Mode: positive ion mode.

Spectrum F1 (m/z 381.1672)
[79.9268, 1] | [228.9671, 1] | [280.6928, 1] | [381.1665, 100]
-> Tentative composition C21H26NaO5+. This ion alone may not settle the call. RT 13.1 min. Energy setting: 23.

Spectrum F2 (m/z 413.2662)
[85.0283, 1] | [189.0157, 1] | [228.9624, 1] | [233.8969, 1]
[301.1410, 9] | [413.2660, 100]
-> Tentatively Dioctyl Phthalate, CCCCCCCCOC(=O)c1ccccc1C(=O)OCCCCCCCC or a related isomer (C24H38O4, [M+Na]+). Likely class: Benzene and substituted derivatives. (p = 0.62). RT 13.2 min. Energy setting: 23.
Assigned peaks: 413.2660 = C24H38NaO4+ precursor; 301.1410 = C16H22NaO4+; 189.0157 = C8H6NaO4+; 85.0283 = C4H5O2+
Possible structures for C24H38O4 [M+Na]+ (probability): Dioctyl Phthalate, CCCCCCCCOC(=O)c1ccccc1C(=O)OCCCCCCCC, p=41%; Diisooctyl phthalate, CC(C)CCCCCOC(=O)c1ccccc1C(=O)OCCCCCC(C)C, p=26%; CCCCCCC(C)OC(=O)c1ccccc1C(=O)OC(C)CCCCCC, p=4%; none of these, p=29%

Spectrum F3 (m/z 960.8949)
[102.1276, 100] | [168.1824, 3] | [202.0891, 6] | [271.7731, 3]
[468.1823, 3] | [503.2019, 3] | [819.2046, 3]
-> Tentative composition C61H118NO6+. (p = 0.72). RT 12.9 min. Energy setting: 23.

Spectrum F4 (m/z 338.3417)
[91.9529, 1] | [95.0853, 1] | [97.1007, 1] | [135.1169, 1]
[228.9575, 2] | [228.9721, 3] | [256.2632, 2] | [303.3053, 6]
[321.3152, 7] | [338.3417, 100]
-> Likely formula C22H43NO ([M+H]+, ion C22H44NO+). (p = 0.81). RT 13.0 min. Energy setting: 23.
Assigned peaks: 338.3417 = C22H44NO+ precursor; 321.3152 = C22H41O+; 303.3053 = C22H39+; 256.2632 = C16H34NO+; 135.1169 = C10H15+; 97.1007 = C7H13+; 95.0853 = C7H11+

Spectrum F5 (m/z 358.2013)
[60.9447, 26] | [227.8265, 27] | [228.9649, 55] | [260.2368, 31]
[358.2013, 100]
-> Tentative composition C21H28NO4+. This scan alone may not settle the call. RT 13.0 min. Energy setting: 23.

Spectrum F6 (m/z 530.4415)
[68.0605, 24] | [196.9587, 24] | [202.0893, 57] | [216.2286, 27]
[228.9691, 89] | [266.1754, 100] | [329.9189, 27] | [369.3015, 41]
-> Tentative composition C30H60NO6+. Some main peaks are unassigned, so the spectrum may be mixed. RT 13.2 min. Energy setting: 23.

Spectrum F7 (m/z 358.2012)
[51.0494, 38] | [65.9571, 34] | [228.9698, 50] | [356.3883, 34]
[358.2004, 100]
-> Tentative composition C21H28NO4+. RT 13.2 min. Energy setting: 23.

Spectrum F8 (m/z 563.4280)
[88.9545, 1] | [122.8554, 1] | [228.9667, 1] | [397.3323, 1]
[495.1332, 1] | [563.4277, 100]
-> Tentative composition C32H60NaO6+. This scan alone may not settle the call. RT 13.3 min. Energy setting: 23.

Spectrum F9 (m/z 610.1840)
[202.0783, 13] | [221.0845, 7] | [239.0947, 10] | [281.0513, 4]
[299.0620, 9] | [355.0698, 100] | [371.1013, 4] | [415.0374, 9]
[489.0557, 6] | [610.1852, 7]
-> Likely siloxane background ion. (p = 0.95). RT 13.3 min. Energy setting: 23.

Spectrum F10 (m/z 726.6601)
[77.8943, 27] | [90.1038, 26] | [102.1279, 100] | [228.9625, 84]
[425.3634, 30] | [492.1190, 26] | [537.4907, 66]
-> The ion is C44H88NO6+. This scan alone may not settle the call. RT 13.1 min. Energy setting: 23.

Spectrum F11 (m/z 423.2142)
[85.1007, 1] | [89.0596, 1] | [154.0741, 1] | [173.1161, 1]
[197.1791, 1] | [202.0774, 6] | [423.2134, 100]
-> Tentative composition C24H32NaO5+. This ion alone may not settle the call. (p = 0.72). RT 13.1 min. Energy setting: 23.
Assigned peaks: 423.2134 = C24H32NaO5+ precursor; 202.0774 = C16H10+•; 85.1007 = C6H13+

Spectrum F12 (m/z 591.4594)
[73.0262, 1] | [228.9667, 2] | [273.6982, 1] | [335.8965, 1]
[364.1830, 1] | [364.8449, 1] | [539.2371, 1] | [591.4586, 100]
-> Tentative composition C34H64NaO6+. This scan alone may not settle the call. RT 13.3 min. Energy setting: 23.

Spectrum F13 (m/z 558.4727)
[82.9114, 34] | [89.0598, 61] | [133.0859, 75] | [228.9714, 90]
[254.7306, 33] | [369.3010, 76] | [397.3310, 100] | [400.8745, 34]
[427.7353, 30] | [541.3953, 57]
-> Tentative composition C32H64NO6+. RT 13.2 min. Energy setting: 23.

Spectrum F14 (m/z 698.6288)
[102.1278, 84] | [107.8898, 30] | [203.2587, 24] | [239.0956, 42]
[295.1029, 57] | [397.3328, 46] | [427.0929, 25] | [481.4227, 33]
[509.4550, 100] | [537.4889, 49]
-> The ion is C42H84NO6+. RT 13.2 min. Energy setting: 23.

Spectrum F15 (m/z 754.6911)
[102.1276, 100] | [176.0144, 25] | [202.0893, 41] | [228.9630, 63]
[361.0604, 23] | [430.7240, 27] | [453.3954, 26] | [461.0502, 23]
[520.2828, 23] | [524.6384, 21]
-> Tentative composition C46H92NO6+. RT 13.3 min. Energy setting: 23.

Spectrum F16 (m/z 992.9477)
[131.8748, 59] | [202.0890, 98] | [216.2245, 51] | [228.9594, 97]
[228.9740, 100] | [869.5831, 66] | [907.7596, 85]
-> Tentative composition C63H124NO6+. What was isolated is the M+2 isotope of that ion. RT 13.0 min. Energy setting: 23.

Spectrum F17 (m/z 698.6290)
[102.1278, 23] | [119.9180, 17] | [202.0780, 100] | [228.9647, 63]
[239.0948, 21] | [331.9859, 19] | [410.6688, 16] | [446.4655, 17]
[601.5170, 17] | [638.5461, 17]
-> The ion is C42H84NO6+. This scan alone may not settle the call. RT 13.3 min. Energy setting: 23.

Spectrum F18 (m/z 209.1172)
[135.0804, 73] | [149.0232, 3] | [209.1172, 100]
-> Likely formula C12H16O3 ([M+H]+, ion C12H17O3+). (p = 0.84). RT 13.2 min. Energy setting: 23.
Assigned peaks: 209.1172 = C12H17O3+ precursor; 135.0804 = C9H11O+

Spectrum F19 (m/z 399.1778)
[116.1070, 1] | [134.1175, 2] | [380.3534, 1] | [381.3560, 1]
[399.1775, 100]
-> Tentative composition C21H28NaO6+. This ion alone may not settle the call. RT 13.1 min. Energy setting: 23.

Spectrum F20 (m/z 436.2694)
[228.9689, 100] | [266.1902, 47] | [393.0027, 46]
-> Tentative composition C24H38NO6+. This scan alone may not settle the call. Some main peaks are unassigned, so the spectrum may be mixed. RT 13.0 min. Energy setting: 23.

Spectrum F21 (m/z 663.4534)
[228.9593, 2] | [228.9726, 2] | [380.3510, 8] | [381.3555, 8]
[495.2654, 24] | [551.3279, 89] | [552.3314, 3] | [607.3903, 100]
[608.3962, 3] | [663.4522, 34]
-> Likely Tris(2,4-di-tert-butylphenyl)phosphate, CC(C)(C)c1ccc(OP(=O)(Oc2ccc(C(C)(C)C)cc2C(C)(C)C)Oc2ccc(C(C)(C)C)cc2C(C)(C)C)c(C(C)(C)C)c1 (C42H63O4P, [M+H]+). Likely class: Organic phosphoric acids and derivatives. (p = 0.78). RT 13.3 min. Energy setting: 23.
Assigned peaks: 663.4522 = C42H64O4P+ precursor; 607.3903 = C38H56O4P+; 551.3279 = C34H48O4P+; 495.2654 = C30H40O4P+
Possible structures for C42H63O4P [M+H]+ (probability): Tris(2,4-di-tert-butylphenyl)phosphate, CC(C)(C)c1ccc(OP(=O)(Oc2ccc(C(C)(C)C)cc2C(C)(C)C)Oc2ccc(C(C)(C)C)cc2C(C)(C)C)c(C(C)(C)C)c1, p=78%; none of these, p=22%

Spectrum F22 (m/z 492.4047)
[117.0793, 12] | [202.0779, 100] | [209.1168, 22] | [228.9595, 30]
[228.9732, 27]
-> Tentative composition C30H54NO4+. This scan alone may not settle the call. RT 13.3 min. Energy setting: 23.

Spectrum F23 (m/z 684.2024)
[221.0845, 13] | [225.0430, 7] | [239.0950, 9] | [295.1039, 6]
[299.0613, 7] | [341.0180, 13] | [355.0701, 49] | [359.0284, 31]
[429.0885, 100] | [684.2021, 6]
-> Likely siloxane background ion. (p = 0.95). RT 13.2 min. Energy setting: 23.

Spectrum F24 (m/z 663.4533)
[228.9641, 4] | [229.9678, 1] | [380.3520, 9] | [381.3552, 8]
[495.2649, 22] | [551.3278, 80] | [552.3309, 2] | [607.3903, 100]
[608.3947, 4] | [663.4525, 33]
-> Likely Tris(2,4-di-tert-butylphenyl)phosphate, CC(C)(C)c1ccc(OP(=O)(Oc2ccc(C(C)(C)C)cc2C(C)(C)C)Oc2ccc(C(C)(C)C)cc2C(C)(C)C)c(C(C)(C)C)c1 (C42H63O4P, [M+H]+). Likely class: Organic phosphoric acids and derivatives. (p = 0.78). RT 12.9 min. Energy setting: 23.
Assigned peaks: 663.4525 = C42H64O4P+ precursor; 607.3903 = C38H56O4P+; 551.3278 = C34H48O4P+; 495.2649 = C30H40O4P+
Possible structures for C42H63O4P [M+H]+ (probability): Tris(2,4-di-tert-butylphenyl)phosphate, CC(C)(C)c1ccc(OP(=O)(Oc2ccc(C(C)(C)C)cc2C(C)(C)C)Oc2ccc(C(C)(C)C)cc2C(C)(C)C)c(C(C)(C)C)c1, p=78%; none of these, p=22%

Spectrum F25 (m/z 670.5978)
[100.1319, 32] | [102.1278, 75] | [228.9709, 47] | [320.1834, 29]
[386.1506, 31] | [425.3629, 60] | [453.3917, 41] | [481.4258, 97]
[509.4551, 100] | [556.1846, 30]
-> The ion is C40H80NO6+. Likely class: Glycerolipids. This scan alone may not settle the call. (p = 0.97). RT 13.2 min. Energy setting: 23.
Assigned peaks: 509.4551 = C32H61O4+; 481.4258 = C30H57O4+; 425.3629 = C26H49O4+

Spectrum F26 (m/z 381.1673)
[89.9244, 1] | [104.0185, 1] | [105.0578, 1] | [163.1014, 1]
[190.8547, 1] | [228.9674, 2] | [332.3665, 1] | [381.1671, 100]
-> Tentative composition C21H26NaO5+. This ion alone may not settle the call. RT 13.3 min. Energy setting: 23.

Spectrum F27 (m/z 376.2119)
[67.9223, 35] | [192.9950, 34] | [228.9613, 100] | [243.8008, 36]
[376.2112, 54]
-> Tentative composition C21H30NO5+. This scan alone may not settle the call. Some main peaks are unassigned, so the spectrum may be mixed. RT 13.0 min. Energy setting: 23.

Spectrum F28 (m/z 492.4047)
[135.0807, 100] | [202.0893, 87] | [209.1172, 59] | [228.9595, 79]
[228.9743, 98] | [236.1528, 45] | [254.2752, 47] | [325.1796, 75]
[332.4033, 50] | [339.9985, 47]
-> Tentative composition C30H54NO4+. This scan alone may not settle the call. Some main peaks are unassigned, so the spectrum may be mixed. RT 12.9 min. Energy setting: 23.

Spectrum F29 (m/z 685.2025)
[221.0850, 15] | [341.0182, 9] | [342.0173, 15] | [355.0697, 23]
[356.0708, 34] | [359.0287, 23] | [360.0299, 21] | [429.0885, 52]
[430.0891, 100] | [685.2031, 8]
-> Likely siloxane background ion. (p = 0.95). RT 13.3 min. Energy setting: 23.

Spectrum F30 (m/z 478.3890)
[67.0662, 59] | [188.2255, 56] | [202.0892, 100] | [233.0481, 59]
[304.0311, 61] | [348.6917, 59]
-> Tentative composition C29H52NO4+. This scan alone may not settle the call. Some main peaks are unassigned, so the spectrum may be mixed. The spectrum may be mixed. RT 13.2 min. Energy setting: 23.

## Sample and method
Organism or sample type: Homo sapiens
Mass spectrometer: Thermo Orbitrap Exploris 240
This injection: material: cultured fibroblast cells; strain: HFF-hTERT fibroblasts; time: 24 hours post infection; treatment: mock infection; infection status: Uninfected
Data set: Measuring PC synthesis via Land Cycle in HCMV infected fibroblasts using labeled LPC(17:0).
